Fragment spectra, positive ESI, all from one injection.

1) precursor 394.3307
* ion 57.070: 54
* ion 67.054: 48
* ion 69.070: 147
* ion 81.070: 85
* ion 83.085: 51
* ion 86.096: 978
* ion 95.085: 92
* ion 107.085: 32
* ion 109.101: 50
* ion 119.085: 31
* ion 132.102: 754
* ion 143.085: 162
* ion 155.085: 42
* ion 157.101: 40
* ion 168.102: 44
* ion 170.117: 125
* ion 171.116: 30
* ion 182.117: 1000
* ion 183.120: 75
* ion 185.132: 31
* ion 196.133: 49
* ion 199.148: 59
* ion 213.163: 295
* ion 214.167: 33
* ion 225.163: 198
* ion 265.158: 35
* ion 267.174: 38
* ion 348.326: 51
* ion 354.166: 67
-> Likely formula C24H43NO3 ([M+H]+, ion C24H44NO3+). Confidence 0.95. Retention time: 485 s.
Annotated peaks: 348.326 C23H42NO+; 213.163 C16H21+; 199.148 C15H19+; 196.133 C11H18NO2+; 182.117 C10H16NO2+; 170.117 C9H16NO2+; 168.102 C9H14NO2+; 157.101 C12H13+; 155.085 C12H11+; 143.085 C11H11+; 132.102 C6H14NO2+; 109.101 C8H13+; 95.085 C7H11+; 86.096 C5H12N+; 83.085 C6H11+; 81.070 C6H9+; 69.070 C5H9+; 67.054 C5H7+; 57.070 C4H9+

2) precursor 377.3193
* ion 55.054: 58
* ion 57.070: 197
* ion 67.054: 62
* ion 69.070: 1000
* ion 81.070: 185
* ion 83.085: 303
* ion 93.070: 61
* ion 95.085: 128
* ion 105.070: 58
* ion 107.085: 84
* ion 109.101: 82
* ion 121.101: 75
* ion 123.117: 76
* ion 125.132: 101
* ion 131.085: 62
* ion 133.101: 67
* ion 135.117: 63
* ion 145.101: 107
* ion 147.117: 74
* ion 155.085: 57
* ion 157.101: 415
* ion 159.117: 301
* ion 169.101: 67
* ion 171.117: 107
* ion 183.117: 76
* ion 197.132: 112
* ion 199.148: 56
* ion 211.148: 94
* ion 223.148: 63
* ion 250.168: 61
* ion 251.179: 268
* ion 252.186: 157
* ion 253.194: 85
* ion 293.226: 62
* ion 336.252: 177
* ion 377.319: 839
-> Likely formula C28H44O2 ([M+H-2H2O]+, ion C28H41+). Confidence 0.81. Retention time: 477 s.
Annotated peaks: 377.319 C28H41+ precursor; 293.226 C22H29+; 253.194 C19H25+; 251.179 C19H23+; 223.148 C17H19+; 211.148 C16H19+; 199.148 C15H19+; 197.132 C15H17+; 183.117 C14H15+; 171.117 C13H15+; 169.101 C13H13+; 159.117 C12H15+; 157.101 C12H13+; 155.085 C12H11+; 147.117 C11H15+; 145.101 C11H13+; 135.117 C10H15+; 133.101 C10H13+; 131.085 C10H11+; 125.132 C9H17+; 123.117 C9H15+; 121.101 C9H13+; 109.101 C8H13+; 107.085 C8H11+; 105.070 C8H9+; 95.085 C7H11+; 93.070 C7H9+; 83.085 C6H11+; 81.070 C6H9+; 69.070 C5H9+; 67.054 C5H7+; 57.070 C4H9+; 55.054 C4H7+
Structure candidates for C28H44O2 [M+H-2H2O]+, most likely first: 5,6-Epoxyergosterol, CC(C)C(C)C=CC(C)C1CCC2C3=CC4OC45CC(O)CCC5(C)C3CCC21C 0.20; CC(C)C(C)C=CC(C)C1CCC2C3=CCC4(O)CC(O)CCC4(C)C3=CCC21C (in silico) 0.04; CC(C)C(C)C=CC(C)C1CCC2C3=CC(O)C4=CC(O)CCC4(C)C3CCC21C (in silico) 0.04; not listed 0.72

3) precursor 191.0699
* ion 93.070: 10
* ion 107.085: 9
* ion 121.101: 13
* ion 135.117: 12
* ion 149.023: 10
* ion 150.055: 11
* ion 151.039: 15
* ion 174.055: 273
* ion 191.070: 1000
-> Reads as calcium adduct ion (CaC5H15N2O3+). Confidence 0.57. Retention time: 484 s.

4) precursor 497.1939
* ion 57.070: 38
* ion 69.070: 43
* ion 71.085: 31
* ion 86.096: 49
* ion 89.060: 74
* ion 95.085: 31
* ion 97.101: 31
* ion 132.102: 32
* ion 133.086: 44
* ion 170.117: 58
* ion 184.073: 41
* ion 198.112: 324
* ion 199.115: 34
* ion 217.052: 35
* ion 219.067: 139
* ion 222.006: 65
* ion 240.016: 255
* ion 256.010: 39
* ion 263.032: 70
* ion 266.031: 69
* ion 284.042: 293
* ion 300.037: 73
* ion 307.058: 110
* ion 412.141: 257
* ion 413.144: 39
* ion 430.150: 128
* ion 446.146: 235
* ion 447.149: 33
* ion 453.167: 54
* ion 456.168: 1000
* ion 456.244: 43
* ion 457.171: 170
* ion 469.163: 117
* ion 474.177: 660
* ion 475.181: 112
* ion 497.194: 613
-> Losses from the precursor: C2H4 to 469.163. Small ions: 170.117 C9H16NO2+, 89.060 C4H9O2+. Retention time: 482 s.

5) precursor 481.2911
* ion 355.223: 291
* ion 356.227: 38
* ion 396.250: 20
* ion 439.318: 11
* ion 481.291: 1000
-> Likely formula C28H42O5 ([M+Na]+, ion C28H42NaO5+). Class: Prenol lipids. Confidence 0.84. Retention time: 486 s.
Annotated peaks: 481.291 C28H42NaO5+ precursor; 355.223 C21H32NaO3+
Structure candidates for C28H42O5 [M+Na]+, most likely first: Chaxine B, CC(C)C(C)C=CC(C)C1CCC2C(=CC(=O)OC3(C)CCC(O)CC3=O)C(=O)CCC21C 0.30; CC(C)C(C)C=CC(C)C1CCC2C(=CC(=O)OC3CCC(C)(O)C(=O)C3)C(=O)CCC21C 0.05; not listed 0.65

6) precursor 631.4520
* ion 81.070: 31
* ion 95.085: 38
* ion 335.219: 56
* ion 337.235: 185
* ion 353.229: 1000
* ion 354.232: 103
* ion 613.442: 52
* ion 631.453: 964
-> Ion formula probably C36H64NaO7+. A better scan would help confirm this. Confidence 0.65. Retention time: 481 s.
Annotated peaks: 631.453 C36H64NaO7+ precursor; 613.442 C36H62NaO6+; 353.229 C18H34NaO5+; 337.235 C18H34NaO4+; 335.219 C18H32NaO4+

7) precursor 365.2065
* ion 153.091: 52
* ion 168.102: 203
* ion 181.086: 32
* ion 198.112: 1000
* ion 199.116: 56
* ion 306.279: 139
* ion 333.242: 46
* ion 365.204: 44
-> Formula candidates: C19H29N2O5+ (score 0.33, explains 79%). Retention time: 482 s.

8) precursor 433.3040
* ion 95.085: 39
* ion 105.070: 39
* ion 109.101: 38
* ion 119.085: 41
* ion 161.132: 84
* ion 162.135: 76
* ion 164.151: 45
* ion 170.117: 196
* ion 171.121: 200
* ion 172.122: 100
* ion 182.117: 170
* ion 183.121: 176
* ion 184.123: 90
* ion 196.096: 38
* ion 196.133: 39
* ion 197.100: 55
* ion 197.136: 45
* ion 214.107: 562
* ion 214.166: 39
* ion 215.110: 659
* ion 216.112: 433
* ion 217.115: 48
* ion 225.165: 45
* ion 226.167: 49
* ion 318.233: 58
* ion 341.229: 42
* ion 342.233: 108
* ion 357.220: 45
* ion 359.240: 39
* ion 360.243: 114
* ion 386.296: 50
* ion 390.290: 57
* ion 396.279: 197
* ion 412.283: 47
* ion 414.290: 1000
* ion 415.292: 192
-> Small ions: 170.117 C9H16NO2+, 161.132 C12H17+. Retention time: 486 s.

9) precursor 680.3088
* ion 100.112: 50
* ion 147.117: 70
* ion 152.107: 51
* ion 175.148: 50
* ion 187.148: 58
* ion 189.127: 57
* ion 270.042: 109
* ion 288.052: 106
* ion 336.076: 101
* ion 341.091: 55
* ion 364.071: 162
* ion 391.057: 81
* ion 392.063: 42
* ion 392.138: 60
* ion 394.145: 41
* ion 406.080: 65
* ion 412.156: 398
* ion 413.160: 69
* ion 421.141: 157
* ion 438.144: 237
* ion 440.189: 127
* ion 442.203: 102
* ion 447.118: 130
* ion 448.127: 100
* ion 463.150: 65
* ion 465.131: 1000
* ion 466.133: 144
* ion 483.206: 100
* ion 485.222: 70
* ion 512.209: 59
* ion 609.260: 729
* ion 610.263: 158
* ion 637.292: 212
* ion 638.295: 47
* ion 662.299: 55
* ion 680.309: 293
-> Small ions: 152.107 C9H14NO+, 147.117 C11H15+, 100.112 C6H14N+. Retention time: 486 s.

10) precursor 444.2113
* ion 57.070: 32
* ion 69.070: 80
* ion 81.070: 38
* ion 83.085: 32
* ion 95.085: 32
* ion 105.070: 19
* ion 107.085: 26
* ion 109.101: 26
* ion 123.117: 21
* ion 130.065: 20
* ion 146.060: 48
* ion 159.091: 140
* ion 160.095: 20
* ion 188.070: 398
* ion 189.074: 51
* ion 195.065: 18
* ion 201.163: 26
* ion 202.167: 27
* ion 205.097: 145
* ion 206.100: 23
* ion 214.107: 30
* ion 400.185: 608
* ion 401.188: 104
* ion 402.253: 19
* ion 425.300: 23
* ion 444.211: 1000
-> Small ions: 159.091 C10H11N2+, 95.085 C7H11+, 83.085 C6H11+, 81.070 C6H9+, 69.070 C5H9+, 57.070 C4H9+. Often a marker: 159.091 (tryptophan immonium); isomers are possible. Retention time: 484 s.

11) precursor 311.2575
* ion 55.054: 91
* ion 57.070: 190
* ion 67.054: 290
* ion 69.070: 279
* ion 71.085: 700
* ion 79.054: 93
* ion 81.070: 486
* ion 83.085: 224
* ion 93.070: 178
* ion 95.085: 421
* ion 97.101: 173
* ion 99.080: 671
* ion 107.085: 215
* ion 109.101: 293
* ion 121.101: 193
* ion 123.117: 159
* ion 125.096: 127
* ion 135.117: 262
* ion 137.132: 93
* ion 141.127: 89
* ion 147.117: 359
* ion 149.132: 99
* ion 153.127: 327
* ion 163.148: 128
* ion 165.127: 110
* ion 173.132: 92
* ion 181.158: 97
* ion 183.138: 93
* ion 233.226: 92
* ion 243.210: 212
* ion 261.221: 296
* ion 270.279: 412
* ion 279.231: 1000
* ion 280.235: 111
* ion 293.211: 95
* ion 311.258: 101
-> Tentatively the lipid FA 18:2;O methyl ester (C19H34O3, [M+H]+). Confidence 0.65. Retention time: 483 s.
Annotated peaks: 311.258 C19H35O3+ precursor; 279.231 C18H31O2+; 261.221 C18H29O+; 243.210 C18H27+; 233.226 C17H29+; 183.138 C11H19O2+; 181.158 C12H21O+; 165.127 C11H17O+; 163.148 C12H19+; 153.127 C10H17O+; 149.132 C11H17+; 147.117 C11H15+; 141.127 C9H17O+; 137.132 C10H17+; 135.117 C10H15+; 125.096 C8H13O+; 123.117 C9H15+; 121.101 C9H13+; 109.101 C8H13+; 107.085 C8H11+; 99.080 C6H11O+; 97.101 C7H13+; 95.085 C7H11+; 93.070 C7H9+; 83.085 C6H11+; 81.070 C6H9+; 79.054 C6H7+; 71.085 C5H11+; 69.070 C5H9+; 67.054 C5H7+; 57.070 C4H9+; 55.054 C4H7+

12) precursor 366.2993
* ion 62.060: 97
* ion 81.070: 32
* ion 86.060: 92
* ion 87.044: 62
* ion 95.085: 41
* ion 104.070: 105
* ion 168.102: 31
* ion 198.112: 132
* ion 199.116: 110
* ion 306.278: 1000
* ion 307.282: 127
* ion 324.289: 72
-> Likely formula C22H39NO3 ([M+H]+, ion C22H40NO3+). Class: Fatty Acyls. Confidence 0.83. Retention time: 479 s.
Annotated peaks: 324.289 C20H38NO2+; 306.278 C20H36NO+; 198.112 C10H16NO3+; 104.070 C4H10NO2+; 95.085 C7H11+; 87.044 C4H7O2+; 86.060 C4H8NO+; 62.060 C2H8NO+
Structure candidates for C22H39NO3 [M+H]+, most likely first: CCCCCC=CCC=CCCCCCCCC(=O)NCCOC(C)=O (in silico) 0.22; not listed 0.78

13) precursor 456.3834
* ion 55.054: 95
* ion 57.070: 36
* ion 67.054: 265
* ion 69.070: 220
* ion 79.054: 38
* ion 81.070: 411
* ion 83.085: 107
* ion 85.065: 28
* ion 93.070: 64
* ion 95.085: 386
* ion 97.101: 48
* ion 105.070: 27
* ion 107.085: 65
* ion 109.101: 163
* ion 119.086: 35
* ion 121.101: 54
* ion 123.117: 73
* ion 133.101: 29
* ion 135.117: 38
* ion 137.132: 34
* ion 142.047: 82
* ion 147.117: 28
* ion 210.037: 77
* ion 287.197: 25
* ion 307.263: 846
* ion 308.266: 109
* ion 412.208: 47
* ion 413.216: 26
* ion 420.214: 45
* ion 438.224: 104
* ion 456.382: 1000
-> Ion formula probably C30H50NO2+. Confidence 0.78. Retention time: 479 s.
Annotated peaks: 456.382 C30H50NO2+ precursor; 307.263 C20H35O2+; 137.132 C10H17+; 135.117 C10H15+; 123.117 C9H15+; 121.101 C9H13+; 119.086 C9H11+; 109.101 C8H13+; 107.085 C8H11+; 97.101 C7H13+; 95.085 C7H11+; 93.070 C7H9+; 83.085 C6H11+; 81.070 C6H9+; 79.054 C6H7+; 69.070 C5H9+; 67.054 C5H7+; 57.070 C4H9+; 55.054 C4H7+

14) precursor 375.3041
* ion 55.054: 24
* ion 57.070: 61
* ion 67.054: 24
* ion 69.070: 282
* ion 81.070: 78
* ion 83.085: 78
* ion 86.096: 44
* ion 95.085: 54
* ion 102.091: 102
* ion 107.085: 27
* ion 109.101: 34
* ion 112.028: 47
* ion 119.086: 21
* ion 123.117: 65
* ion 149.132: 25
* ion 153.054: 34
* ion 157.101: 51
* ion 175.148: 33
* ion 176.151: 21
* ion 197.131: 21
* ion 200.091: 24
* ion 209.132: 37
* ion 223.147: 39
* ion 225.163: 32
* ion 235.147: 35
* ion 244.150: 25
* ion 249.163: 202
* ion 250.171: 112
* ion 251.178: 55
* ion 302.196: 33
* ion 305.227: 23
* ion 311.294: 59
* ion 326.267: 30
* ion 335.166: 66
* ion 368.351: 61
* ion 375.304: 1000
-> Small ions: 157.101 C12H13+, 153.054 C8H9O3+, 149.132 C11H17+, 123.117 C9H15+, 119.086 C9H11+, 109.101 C8H13+, 107.085 C8H11+, 102.091 C5H12NO+, 95.085 C7H11+, 86.096 C5H12N+, 83.085 C6H11+, 81.070 C6H9+, 69.070 C5H9+, 67.054 C5H7+, 57.070 C4H9+, 55.054 C4H7+. Often a marker: 86.096 (leucine or isoleucine immonium); isomers are possible. Retention time: 483 s.

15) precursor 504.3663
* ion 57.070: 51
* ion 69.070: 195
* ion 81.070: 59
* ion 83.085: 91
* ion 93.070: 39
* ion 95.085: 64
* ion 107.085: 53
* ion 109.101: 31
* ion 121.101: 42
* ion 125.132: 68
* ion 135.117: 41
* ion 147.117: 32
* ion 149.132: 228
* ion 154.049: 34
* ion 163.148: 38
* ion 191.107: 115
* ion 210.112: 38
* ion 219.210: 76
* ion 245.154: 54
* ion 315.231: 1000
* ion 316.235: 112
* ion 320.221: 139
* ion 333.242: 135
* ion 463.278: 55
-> Likely formula C30H46O5 ([M+NH4]+, ion C30H50NO5+). Confidence 0.89. Retention time: 478 s.
Annotated peaks: 333.242 C21H33O3+; 320.221 C19H30NO3+; 315.231 C21H31O2+; 245.154 C16H21O2+; 219.210 C16H27+; 191.107 C12H15O2+; 149.132 C11H17+; 135.117 C10H15+; 125.132 C9H17+; 121.101 C9H13+; 107.085 C8H11+; 95.085 C7H11+; 83.085 C6H11+; 81.070 C6H9+; 69.070 C5H9+; 57.070 C4H9+

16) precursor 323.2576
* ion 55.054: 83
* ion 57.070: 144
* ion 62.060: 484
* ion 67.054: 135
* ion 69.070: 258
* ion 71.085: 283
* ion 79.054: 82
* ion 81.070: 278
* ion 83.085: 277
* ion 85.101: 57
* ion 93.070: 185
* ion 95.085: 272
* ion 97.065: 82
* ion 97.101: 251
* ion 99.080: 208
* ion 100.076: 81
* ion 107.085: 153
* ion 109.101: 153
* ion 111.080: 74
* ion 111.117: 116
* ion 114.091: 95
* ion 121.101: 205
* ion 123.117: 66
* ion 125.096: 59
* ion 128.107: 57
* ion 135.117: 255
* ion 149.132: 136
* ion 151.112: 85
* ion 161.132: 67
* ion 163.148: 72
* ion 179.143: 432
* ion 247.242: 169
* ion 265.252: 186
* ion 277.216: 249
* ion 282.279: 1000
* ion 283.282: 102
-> Likely formula C20H34O3 ([M+H]+, ion C20H35O3+). Confidence 0.81. Retention time: 480 s.
Annotated peaks: 277.216 C18H29O2+; 265.252 C18H33O+; 247.242 C18H31+; 179.143 C12H19O+; 163.148 C12H19+; 161.132 C12H17+; 151.112 C10H15O+; 149.132 C11H17+; 135.117 C10H15+; 125.096 C8H13O+; 123.117 C9H15+; 121.101 C9H13+; 111.117 C8H15+; 111.080 C7H11O+; 109.101 C8H13+; 107.085 C8H11+; 99.080 C6H11O+; 97.101 C7H13+; 97.065 C6H9O+; 95.085 C7H11+; 93.070 C7H9+; 85.101 C6H13+; 83.085 C6H11+; 81.070 C6H9+; 79.054 C6H7+; 71.085 C5H11+; 69.070 C5H9+; 67.054 C5H7+; 57.070 C4H9+; 55.054 C4H7+

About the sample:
Sample origin: Alternaria
Instrument: Q Exactive
Method: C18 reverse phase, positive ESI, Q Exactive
Material: fungal culture extract
Extract: ethyl acetate
Time: 3 weeks
Data set: Chemical and Genetic Fungal Diversity
Keywords: LCMS, ALTERNARIA
Accession: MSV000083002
